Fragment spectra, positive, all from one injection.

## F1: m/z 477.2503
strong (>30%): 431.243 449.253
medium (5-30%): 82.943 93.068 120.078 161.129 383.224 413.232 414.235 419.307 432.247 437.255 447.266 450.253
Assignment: Neutral losses: CO to 449.253, CH2O2 to 431.243, CH2O2 + H2O to 413.232. Ranked ion formulas (unconfirmed): C25H38N2O5P+ (score 0.29, explains 60%). Observed at 219 s.

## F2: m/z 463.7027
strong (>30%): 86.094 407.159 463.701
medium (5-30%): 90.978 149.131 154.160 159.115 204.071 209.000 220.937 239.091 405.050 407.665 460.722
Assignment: Fragments with one fitting formula: 159.115 C12H15+, 149.131 C11H17+. Observed at 198 s.

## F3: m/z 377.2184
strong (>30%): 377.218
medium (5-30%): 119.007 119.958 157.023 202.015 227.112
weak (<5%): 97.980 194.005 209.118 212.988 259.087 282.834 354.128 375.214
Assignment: Tentative composition C22H30N2NaO2+. Another ion of the same compound would help confirm this. Observed at 211 s.

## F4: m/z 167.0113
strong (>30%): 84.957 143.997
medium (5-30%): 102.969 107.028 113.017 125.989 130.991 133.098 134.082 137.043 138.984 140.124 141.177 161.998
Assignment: Reads as inorganic or metal-containing ion. Observed at 208 s.

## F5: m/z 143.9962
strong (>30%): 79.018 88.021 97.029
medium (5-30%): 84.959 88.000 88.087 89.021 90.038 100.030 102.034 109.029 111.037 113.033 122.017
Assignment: Fragments with one fitting formula: 97.029 C5H5O2+, 79.018 C5H3O+. Observed at 207 s.

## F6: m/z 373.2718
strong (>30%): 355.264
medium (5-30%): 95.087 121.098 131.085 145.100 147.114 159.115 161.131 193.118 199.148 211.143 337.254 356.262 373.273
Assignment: Composition C24H37O3+; not identified further. Observed at 203 s.

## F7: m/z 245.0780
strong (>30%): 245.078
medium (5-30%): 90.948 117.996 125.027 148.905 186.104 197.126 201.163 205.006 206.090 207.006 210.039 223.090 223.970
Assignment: Tentative composition C12H14NaO4+. A better scan would help confirm this. Observed at 211 s.

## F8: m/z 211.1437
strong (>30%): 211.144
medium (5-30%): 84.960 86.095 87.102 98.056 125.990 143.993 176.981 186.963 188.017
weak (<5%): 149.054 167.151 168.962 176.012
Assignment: Tentative composition C11H19N2O2+. Observed at 214 s.

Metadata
Acquired on: maXis
This injection: run type: blank; method: C18 reverse phase, positive ESI, maXis Impact HD
Study: HMP cultures full set
Accession: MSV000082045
